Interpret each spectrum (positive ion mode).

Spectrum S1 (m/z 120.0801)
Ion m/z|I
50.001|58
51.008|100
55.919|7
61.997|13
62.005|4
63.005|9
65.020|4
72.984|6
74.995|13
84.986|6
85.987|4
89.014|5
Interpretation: Ion formula C8H10N+; adduct and structure open. This scan alone may not settle the call. Some main peaks are unassigned, so the spectrum may be mixed. Retention time: 1.3 min.

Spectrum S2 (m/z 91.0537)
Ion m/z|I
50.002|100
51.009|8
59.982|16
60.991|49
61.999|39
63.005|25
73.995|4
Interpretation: Tentative composition C7H7+. This scan alone may not settle the call. Some main peaks are unassigned, so the spectrum may be mixed. Retention time: 1.3 min.

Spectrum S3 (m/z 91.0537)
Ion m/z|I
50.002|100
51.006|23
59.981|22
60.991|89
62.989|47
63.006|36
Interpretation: Tentative composition C7H7+. This scan alone may not settle the call. Some main peaks are unassigned, so the spectrum may be mixed. Retention time: 1.3 min.

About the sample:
Source: Antarctic bacteria
Acquired on: Agilent QTOF
Data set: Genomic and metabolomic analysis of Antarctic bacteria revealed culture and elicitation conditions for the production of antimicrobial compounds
